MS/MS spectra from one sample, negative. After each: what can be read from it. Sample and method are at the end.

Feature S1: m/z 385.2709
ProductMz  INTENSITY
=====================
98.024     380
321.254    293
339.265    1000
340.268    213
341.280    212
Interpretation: Ion formula probably C20H37N2O5-. Confidence 0.51. Energy setting: 28.
Assigned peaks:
m/z 98.024 C4H4NO2-
m/z 321.254 C19H33N2O2- loss of CH2O2 + H2O
m/z 339.265 C19H35N2O3- loss of CH2O2
m/z 341.280 C19H37N2O3- loss of CO2

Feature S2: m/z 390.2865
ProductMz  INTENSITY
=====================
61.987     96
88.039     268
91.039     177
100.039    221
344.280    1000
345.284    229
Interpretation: Precursor loses CH2O2 to 344.280. Ranked ion formulas (unconfirmed): C20H40NO6- (score 0.14, explains 31%). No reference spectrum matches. Energy setting: 28.

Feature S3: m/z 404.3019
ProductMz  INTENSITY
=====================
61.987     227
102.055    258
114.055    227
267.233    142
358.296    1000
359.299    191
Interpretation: Precursor loses CH2O2 to 358.296. Ranked ion formulas (unconfirmed): C21H42NO6- (score 0.26, explains 42%). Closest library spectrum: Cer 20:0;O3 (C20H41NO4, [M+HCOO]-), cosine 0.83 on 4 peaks; too weak to name it. Energy setting: 28.

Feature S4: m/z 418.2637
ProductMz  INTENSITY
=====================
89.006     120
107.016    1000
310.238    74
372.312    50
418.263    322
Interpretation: No confident formula. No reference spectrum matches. Energy setting: 28.

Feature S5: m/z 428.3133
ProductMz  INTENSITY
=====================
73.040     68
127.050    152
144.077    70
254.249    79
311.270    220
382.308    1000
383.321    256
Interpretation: Precursor loses CH2O2 to 382.308. Ranked ion formulas (unconfirmed): C22H42N3O5- (score 0.18, explains 55%). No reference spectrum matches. Energy setting: 28.

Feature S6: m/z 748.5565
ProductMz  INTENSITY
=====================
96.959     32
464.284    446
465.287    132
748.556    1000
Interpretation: Ion formula probably C40H78NO11-. Energy setting: 28.

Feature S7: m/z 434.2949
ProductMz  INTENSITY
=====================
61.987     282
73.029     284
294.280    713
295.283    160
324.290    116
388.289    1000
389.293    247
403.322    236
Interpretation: Precursor loses CH2O2 to 388.289. Ranked ion formulas (unconfirmed): C22H44NO5S- (score 0.16, explains 47%). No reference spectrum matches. Energy setting: 28.

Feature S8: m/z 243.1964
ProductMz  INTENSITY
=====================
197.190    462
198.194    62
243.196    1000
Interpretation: The ion is C14H27O3-. Confidence 1.00. Energy setting: 28.
Assigned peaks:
m/z 197.190 C13H25O- loss of CH2O2
m/z 243.196 precursor

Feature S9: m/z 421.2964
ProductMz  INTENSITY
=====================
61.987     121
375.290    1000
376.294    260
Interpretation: Ion formula probably C25H41O5-. Confidence 0.60. Energy setting: 28.
Assigned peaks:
m/z 375.290 C24H39O3- loss of CH2O2

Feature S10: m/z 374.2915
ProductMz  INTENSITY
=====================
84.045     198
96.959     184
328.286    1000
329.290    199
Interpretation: Ion formula probably C20H40NO5-. Confidence 0.52. Energy setting: 28.
Assigned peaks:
m/z 84.045 C4H6NO-
m/z 328.286 C19H38NO3- loss of CH2O2

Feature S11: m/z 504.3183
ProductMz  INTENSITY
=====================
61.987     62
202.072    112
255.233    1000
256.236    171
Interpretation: Ranked ion formulas (unconfirmed): C25H46NO9- (score 0.15, explains 58%). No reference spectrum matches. Energy setting: 28.

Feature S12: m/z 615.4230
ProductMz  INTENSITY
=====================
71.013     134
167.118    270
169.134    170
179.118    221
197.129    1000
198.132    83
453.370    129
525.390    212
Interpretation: Precursor loses C6H10O5 to 453.370. Low-mass fragments fit 169.134 C9H17N2O-. Ranked ion formulas (unconfirmed): C33H55N6O5- (score 0.09, explains 79%). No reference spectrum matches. Energy setting: 28.

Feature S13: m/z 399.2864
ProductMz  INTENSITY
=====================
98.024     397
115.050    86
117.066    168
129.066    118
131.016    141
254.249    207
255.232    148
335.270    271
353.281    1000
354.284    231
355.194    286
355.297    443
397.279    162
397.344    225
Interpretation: Precursor loses CO2 to 355.297, CH2O2 to 353.281, CH2O2 + H2O to 335.270. No confident formula. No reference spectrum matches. Energy setting: 28.

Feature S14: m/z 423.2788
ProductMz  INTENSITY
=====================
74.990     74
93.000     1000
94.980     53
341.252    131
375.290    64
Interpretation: Ranked ion formulas (unconfirmed): C22H39N4O2S- (score 0.42, explains 90%). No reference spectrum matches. Energy setting: 28.

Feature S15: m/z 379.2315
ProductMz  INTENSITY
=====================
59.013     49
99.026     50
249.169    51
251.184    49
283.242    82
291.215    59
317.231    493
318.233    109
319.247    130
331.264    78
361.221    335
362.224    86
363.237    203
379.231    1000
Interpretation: Precursor loses H2O to 361.221. Ranked ion formulas (unconfirmed): C22H35O3S- (score 0.55, explains 67%). If right, neutral C22H36O3S, [M-H]-. Assuming C22H35O3S-: peaks explained: 361.221 C22H33O2S-, 331.264 C22H35O2-, 317.231 C21H33S-, 291.215 C19H31S-, 283.242 C21H31-, 251.184 C16H27S-, 249.169 C16H25S-, 99.026 C5H7S-, 59.013 C2H3O2-. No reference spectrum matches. Energy setting: 28.

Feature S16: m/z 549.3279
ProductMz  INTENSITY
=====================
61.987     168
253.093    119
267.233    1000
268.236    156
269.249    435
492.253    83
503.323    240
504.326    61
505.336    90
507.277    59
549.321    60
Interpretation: Precursor loses CH2O2 to 503.323. Ranked ion formulas (unconfirmed): C27H49O11- (score 0.82, explains 57%). Assuming C27H49O11-: assigned ions: 503.323 C26H47O9-, 269.249 C17H33O2-, 267.233 C17H31O2-, 253.093 C9H17O8-. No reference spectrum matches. Energy setting: 28.

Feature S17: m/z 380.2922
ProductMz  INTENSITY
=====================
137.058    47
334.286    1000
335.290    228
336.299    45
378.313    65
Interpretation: Precursor loses CH2O2 to 334.286. Ranked ion formulas (unconfirmed): C21H38N3O3- (score 0.10, explains 46%). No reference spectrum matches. Energy setting: 28.

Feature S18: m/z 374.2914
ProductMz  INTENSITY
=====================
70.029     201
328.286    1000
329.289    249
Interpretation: Ion formula probably C20H40NO5-. Confidence 0.51. Energy setting: 28.
Assigned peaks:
m/z 70.029 C3H4NO-
m/z 328.286 C19H38NO3- loss of CH2O2

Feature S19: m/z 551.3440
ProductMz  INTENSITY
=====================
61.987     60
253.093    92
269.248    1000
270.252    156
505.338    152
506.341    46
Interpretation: Precursor loses CH2O2 to 505.338. Ranked ion formulas (unconfirmed): C27H51O11- (score 0.28, explains 62%). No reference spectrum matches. Energy setting: 28.

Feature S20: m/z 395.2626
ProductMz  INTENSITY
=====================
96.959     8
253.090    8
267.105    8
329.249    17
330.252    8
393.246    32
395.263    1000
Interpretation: Ranked ion formulas (unconfirmed): C23H39O3S- (score 0.36, explains 73%). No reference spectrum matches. Energy setting: 28.

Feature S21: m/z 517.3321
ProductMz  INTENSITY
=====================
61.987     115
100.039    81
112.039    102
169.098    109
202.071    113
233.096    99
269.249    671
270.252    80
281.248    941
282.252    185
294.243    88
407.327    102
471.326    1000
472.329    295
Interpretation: Precursor loses CH2O2 to 471.326. Ranked ion formulas (unconfirmed): C26H49N2O6S- (score 0.11, explains 57%). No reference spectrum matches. Energy setting: 28.

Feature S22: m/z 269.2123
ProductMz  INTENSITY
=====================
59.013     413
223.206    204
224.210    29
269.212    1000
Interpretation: Ion formula probably C16H29O3-. Confidence 0.51. Energy setting: 28.
Assigned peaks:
m/z 59.013 C2H3O2-
m/z 223.206 C15H27O- loss of CH2O2
m/z 269.212 precursor

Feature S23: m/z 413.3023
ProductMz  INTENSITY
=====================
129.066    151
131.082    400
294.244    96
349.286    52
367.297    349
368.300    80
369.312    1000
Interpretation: Precursor loses CO2 to 369.312, CH2O2 to 367.297. No confident formula. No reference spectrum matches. Energy setting: 28.

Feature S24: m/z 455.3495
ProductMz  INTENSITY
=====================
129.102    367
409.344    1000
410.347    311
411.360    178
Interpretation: Precursor loses CO2 to 411.360, CH2O2 to 409.344. No confident formula. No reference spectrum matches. Energy setting: 28.

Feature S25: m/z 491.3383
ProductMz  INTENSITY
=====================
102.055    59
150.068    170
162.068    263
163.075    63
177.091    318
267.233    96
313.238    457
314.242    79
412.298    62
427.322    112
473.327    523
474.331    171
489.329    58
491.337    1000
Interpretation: Precursor loses H2O to 473.327, CH2O2 + H2O to 427.322. Ranked ion formulas (unconfirmed): C29H47O6- (score 0.70, explains 50%). Assuming C29H47O6-: peaks explained: 473.327 C29H45O5-, 427.322 C28H43O3-, 313.238 C18H33O4-, 267.233 C17H31O2-, 177.091 C11H13O2-. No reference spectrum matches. Energy setting: 28.

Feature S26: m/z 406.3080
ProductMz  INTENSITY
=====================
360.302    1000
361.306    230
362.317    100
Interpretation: Ion formula probably C21H45NO4P-. Energy setting: 28.

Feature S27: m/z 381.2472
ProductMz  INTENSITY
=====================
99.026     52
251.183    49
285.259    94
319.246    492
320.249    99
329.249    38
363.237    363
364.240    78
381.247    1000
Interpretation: Precursor loses H2O to 363.237. Ranked ion formulas (unconfirmed): C22H37O3S- (score 0.72, explains 63%). If right, neutral C22H38O3S, [M-H]-. Assuming C22H37O3S-: fragment formulas: 363.237 C22H35O2S-, 329.249 C22H33O2-, 319.246 C21H35S-, 285.259 C21H33-, 251.183 C16H27S-, 99.026 C5H7S-. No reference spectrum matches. Energy setting: 28.

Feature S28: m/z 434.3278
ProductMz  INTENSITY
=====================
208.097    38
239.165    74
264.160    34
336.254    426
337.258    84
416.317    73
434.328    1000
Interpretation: Precursor loses H2O to 416.317. Ranked ion formulas (unconfirmed): C26H44NO4- (score 0.84, explains 74%). If right, neutral C26H45NO4, [M-H]-. Assuming C26H44NO4-: fragment formulas: 416.317 C26H42NO3-, 336.254 C20H34NO3-, 264.160 C15H22NO3-, 239.165 C14H23O3-, 208.097 C11H14NO3-. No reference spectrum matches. Energy setting: 28.

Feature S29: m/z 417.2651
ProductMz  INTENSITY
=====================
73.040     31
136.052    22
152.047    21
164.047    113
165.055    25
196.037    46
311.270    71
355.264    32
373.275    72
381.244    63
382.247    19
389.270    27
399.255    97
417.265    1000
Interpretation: Precursor loses H2O to 399.255, CO to 389.270, 2 H2O to 381.244, CO2 to 373.275. No confident formula. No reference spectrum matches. Energy setting: 28.
